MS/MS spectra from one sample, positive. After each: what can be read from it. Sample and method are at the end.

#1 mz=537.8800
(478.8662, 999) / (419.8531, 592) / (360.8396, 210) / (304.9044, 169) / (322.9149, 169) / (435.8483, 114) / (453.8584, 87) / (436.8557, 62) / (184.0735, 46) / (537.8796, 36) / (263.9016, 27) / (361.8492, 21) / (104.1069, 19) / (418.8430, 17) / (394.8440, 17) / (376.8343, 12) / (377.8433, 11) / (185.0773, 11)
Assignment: Likely inorganic or metal-containing ion. Confidence 0.80. Observed at 521 s.

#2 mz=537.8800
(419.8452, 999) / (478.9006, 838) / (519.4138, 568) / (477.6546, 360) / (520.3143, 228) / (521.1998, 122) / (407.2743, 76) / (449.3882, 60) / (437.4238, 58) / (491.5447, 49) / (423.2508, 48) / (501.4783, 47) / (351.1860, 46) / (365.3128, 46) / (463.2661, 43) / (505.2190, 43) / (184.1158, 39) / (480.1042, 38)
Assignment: Likely inorganic or metal-containing ion. This scan alone may not settle the call. Confidence 0.78. Observed at 522 s.

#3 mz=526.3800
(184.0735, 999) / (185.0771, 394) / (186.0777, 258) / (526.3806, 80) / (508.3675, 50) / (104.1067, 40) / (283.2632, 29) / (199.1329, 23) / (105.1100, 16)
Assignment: Tentative composition C26H55NO7P+. What was isolated is the M+2 isotope of that ion. Confidence 0.84. Observed at 530 s.

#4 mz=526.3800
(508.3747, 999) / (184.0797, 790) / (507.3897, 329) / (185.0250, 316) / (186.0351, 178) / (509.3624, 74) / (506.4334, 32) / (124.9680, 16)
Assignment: Tentative composition C26H55NO7P+. What was isolated is the M+2 isotope of that ion. Observed at 531 s.

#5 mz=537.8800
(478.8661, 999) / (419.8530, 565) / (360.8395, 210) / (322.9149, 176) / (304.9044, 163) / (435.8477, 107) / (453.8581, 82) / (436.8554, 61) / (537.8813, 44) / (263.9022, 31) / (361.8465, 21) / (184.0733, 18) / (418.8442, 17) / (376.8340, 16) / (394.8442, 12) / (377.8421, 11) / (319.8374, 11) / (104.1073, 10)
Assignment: Likely inorganic or metal-containing ion. Confidence 0.80. Observed at 533 s.

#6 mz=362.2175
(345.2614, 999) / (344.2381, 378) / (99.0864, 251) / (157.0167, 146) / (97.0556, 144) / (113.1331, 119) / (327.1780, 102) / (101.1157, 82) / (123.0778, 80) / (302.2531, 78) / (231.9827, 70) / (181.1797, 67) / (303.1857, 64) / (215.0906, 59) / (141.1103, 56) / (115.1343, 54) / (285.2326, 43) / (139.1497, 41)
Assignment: The ion is C17H32NO7+. This scan alone may not settle the call. Observed at 537 s.

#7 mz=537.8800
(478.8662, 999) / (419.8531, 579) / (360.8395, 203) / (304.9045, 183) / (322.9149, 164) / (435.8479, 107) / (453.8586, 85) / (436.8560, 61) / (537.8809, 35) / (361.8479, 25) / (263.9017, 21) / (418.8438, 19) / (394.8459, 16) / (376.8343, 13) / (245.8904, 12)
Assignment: Likely inorganic or metal-containing ion. Confidence 0.80. Observed at 544 s.

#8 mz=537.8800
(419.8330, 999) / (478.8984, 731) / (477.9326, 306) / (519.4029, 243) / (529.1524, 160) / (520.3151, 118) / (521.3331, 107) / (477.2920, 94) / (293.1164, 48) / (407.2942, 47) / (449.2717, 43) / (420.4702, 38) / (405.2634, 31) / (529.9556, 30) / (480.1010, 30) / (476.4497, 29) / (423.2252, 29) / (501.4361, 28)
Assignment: Tentative composition C21H10BrKNO5S2+. Confidence 0.54. Observed at 544 s.

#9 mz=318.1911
(99.0439, 999) [C5H7O2+] / (97.0646, 487) [C6H9O+] / (115.0753, 346) [C6H11O2+] / (157.0861, 331) [C8H13O3+] / (101.0595, 141) [C5H9O2+] / (113.0597, 135) [C6H9O2+] / (141.0911, 83) [C8H13O2+] / (95.0854, 76) [C7H11+] / (111.0799, 75) [C7H11O+] / (123.0806, 71) [C8H11O+] / (276.8178, 69) / (125.0602, 60) [C7H9O2+] / (109.0646, 57) [C7H9O+] / (169.0866, 56) [C9H13O3+] / (145.0500, 53) [C6H9O4+] / (111.0435, 43) [C6H7O2+] / (109.1009, 40) / (107.0852, 36)
Assignment: Ion C15H28NO6+, likely [M+NH4]+ of C15H24O6; structure open. Confidence 0.87. Observed at 544 s.
Possible structures for C15H24O6 [M+NH4]+ (probability): CC=COC1C(C2COC(C)(C)O2)OC2OC(C)(C)OC21 11% | none of these 89%

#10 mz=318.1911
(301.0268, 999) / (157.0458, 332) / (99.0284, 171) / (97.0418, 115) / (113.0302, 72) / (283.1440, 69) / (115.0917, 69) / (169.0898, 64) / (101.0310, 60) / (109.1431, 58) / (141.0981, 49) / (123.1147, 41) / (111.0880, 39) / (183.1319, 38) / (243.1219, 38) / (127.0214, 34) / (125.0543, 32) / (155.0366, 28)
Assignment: The ion is C15H28NO6+. This scan alone may not settle the call. Some main peaks are unassigned, so the spectrum may be mixed. Observed at 545 s.

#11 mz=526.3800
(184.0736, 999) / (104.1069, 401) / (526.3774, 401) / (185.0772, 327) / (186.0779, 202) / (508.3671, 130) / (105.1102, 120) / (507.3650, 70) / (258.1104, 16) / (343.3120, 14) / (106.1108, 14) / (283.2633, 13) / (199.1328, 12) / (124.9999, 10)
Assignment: Tentative composition C26H55NO7P+. What was isolated is the M+2 isotope of that ion. Confidence 0.74. Observed at 548 s.

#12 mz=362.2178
(99.0438, 999) [C5H7O2+] / (97.0646, 945) [C6H9O+] / (320.8364, 451) / (115.0752, 413) [C6H11O2+] / (113.0598, 378) [C6H9O2+] / (123.0802, 337) [C8H11O+] / (101.0598, 334) [C5H9O2+] / (111.0803, 304) [C7H11O+] / (319.8320, 220) / (131.0707, 204) [C6H11O3+] / (243.1599, 193) [C13H23O4+] / (95.0850, 185) [C7H11+] / (350.8096, 172) / (349.2098, 156) / (119.0858, 151) [C9H11+] / (149.0326, 139) / (91.0546, 138) [C7H7+] / (132.1384, 129)
Assignment: Ion C17H32NO7+, likely [M+NH4]+ of C17H28O7; structure open. This scan alone may not settle the call. Confidence 0.74. Observed at 549 s.

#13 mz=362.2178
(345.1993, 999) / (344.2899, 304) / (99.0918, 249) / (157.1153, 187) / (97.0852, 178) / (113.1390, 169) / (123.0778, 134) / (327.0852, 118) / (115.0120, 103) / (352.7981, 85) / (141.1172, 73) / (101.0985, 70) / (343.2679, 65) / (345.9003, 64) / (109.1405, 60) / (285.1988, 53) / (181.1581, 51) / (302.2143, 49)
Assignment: Tentative composition C17H32NO7+. This scan alone may not settle the call. Observed at 549 s.

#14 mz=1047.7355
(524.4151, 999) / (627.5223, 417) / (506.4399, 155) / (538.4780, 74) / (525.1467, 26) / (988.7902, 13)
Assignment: The ion is C52H109N2O14P2+. This scan alone may not settle the call. Some main peaks are unassigned, so the spectrum may be mixed. Observed at 550 s.

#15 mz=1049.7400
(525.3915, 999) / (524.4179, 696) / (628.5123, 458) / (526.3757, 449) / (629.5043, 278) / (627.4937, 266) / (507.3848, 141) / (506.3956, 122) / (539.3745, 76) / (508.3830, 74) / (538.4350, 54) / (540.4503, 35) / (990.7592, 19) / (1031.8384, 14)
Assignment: The ion is C52H109N2O14P2+. What was isolated is the M+2 isotope of that ion. Observed at 553 s.

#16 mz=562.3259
(104.1069, 999) [C5H14NO+] / (503.2534, 332) [C23H45KO7P+] / (562.3237, 101) [precursor] / (447.2188, 42) / (506.2912, 28) / (459.2210, 22) / (162.9555, 16)
Assignment: Tentatively the lipid LPC 18:0 (C26H54NO7P, [M+K]+). Confidence 0.69. Observed at 554 s.

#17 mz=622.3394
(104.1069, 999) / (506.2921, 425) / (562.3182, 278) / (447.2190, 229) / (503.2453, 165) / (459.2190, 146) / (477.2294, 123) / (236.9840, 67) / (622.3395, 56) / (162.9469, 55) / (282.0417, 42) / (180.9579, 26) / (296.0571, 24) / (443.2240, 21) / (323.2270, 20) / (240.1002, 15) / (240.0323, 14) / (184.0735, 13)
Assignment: Mass differences fit C2H4O2 to 562.3182. Low-mass fragments fit 104.1069 C5H14NO+. Commonly read as 104.1069 (choline), though other structures fit. No confident formula. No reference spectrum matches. Observed at 557 s.

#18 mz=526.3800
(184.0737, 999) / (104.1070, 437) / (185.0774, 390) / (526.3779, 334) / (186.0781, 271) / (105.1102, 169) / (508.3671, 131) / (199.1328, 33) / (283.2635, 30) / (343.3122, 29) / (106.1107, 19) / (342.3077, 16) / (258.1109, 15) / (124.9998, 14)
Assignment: Tentative composition C26H55NO7P+. What was isolated is the M+2 isotope of that ion. Confidence 0.82. Observed at 559 s.

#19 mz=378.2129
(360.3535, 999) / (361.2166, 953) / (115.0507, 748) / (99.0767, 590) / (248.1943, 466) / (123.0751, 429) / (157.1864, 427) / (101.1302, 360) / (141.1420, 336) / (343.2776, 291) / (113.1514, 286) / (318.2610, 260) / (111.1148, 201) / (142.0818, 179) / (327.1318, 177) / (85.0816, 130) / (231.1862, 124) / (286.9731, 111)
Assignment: No confident formula. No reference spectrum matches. Observed at 562 s.

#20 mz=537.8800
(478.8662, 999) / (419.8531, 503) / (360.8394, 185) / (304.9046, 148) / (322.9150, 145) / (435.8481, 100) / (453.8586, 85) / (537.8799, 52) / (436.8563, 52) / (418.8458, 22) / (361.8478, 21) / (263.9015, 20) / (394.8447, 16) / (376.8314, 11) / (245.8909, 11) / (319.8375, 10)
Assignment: Likely inorganic or metal-containing ion. Confidence 0.80. Observed at 563 s.

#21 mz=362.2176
(99.0439, 999) [C5H7O2+] / (97.0646, 754) [C6H9O+] / (113.0596, 342) [C6H9O2+] / (101.0597, 340) [C5H9O2+] / (115.0754, 338) [C6H11O2+] / (157.0857, 281) [C8H13O3+] / (123.0803, 277) [C8H11O+] / (111.0803, 188) [C7H11O+] / (319.8316, 186) / (320.8396, 182) / (109.1002, 148) [C8H13+] / (111.0433, 140) [C6H7O2+] / (131.0701, 111) [C6H11O3+] / (135.1156, 104) / (194.1686, 98) / (297.8712, 96) / (125.0582, 94) / (95.0849, 91) [C7H11+]
Assignment: Ion C17H32NO7+, likely [M+NH4]+ of C17H28O7; structure open. Confidence 0.78. Observed at 565 s.

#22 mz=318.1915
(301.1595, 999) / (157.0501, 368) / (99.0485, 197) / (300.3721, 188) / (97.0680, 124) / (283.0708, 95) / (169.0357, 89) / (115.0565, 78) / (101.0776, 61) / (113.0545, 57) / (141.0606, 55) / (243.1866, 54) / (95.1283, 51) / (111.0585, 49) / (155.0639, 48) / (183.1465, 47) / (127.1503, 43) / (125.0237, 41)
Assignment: The ion is C15H28NO6+. This scan alone may not settle the call. Some main peaks are unassigned, so the spectrum may be mixed. Observed at 566 s.

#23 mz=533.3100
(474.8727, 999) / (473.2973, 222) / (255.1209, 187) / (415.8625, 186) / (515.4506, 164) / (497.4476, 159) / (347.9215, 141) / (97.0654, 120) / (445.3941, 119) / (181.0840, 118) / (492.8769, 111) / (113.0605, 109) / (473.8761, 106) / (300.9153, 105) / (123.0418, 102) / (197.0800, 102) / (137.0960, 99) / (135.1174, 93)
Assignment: Tentative composition C30H45O8+. This scan alone may not settle the call. Observed at 568 s.

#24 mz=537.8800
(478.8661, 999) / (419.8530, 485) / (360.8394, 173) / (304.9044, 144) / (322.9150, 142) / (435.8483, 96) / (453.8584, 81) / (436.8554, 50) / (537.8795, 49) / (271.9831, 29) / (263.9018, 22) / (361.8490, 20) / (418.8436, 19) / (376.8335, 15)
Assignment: Likely inorganic or metal-containing ion. Confidence 0.80. Observed at 573 s.

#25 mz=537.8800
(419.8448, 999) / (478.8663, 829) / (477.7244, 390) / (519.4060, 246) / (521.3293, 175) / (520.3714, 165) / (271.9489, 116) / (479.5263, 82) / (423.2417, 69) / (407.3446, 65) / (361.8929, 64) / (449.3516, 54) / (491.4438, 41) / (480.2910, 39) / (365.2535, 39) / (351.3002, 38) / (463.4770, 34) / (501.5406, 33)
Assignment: Likely inorganic or metal-containing ion. This scan alone may not settle the call. Confidence 0.78. Observed at 574 s.

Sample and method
Source: Homo sapiens
MS platform: LTQ Velos ETD
Study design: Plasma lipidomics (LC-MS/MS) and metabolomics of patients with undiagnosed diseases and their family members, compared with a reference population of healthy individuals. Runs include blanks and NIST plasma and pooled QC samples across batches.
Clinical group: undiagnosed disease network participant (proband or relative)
Material: blood plasma
Method: LC-MS/MS lipidomics, positive mode
Data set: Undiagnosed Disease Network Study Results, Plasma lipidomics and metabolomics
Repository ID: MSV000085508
